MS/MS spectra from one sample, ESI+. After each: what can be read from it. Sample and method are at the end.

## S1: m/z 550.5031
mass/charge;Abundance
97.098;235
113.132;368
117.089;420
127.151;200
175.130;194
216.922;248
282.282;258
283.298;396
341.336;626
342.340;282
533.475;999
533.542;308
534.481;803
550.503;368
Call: Losses from the precursor: NH3 to 533.475. Fragments with one fitting formula: 113.132 C8H17+. Eluted at 588 s.

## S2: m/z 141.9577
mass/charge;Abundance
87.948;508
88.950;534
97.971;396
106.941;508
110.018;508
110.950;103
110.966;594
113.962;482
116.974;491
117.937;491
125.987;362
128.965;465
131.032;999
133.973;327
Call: Likely inorganic or metal-containing ion. This scan alone may not settle the call. Eluted at 600 s.

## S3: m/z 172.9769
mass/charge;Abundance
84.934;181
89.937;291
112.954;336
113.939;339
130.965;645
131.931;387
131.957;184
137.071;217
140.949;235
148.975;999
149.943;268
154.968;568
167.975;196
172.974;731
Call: Losses from the precursor: C2H2O to 130.965. Eluted at 601 s.

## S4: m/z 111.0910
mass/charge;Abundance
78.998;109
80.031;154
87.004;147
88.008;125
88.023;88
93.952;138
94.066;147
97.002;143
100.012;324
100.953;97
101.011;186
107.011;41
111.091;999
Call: Tentative composition C6H11N2+. This scan alone may not settle the call. Eluted at 598 s.

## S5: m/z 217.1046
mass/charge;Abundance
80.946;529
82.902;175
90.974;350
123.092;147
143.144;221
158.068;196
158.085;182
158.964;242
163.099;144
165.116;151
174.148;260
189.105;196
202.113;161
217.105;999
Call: Likely inorganic or metal-containing ion. This scan alone may not settle the call. Eluted at 596 s.

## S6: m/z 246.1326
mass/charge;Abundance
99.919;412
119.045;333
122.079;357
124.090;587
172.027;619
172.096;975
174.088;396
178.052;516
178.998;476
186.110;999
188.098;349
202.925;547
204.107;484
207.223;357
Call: Tentative composition C11H20NO5+. This ion alone may not settle the call. Some main peaks are unassigned, so the spectrum may be mixed. Eluted at 574 s.

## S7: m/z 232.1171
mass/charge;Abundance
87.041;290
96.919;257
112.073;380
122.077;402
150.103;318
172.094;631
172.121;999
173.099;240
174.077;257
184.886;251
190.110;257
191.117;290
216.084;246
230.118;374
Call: Tentative composition C10H18NO5+. This ion alone may not settle the call. Some main peaks are unassigned, so the spectrum may be mixed. Eluted at 589 s.

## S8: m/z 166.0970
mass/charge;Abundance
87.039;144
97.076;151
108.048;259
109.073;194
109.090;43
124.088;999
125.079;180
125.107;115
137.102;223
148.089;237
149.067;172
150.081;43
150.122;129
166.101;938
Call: Candidate ion formulas, none certain: C8H12N3O+ 0.60. The first would be C8H11N3O as [M+H]+. Eluted at 595 s.

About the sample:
Species: Homo sapiens
MS platform: maXis
Time: week 0
Method: C18 positive ESI, maXis Q-TOF
Material: skin swab, Arm
Treatment: personal products before study
Clinical group: healthy
Title: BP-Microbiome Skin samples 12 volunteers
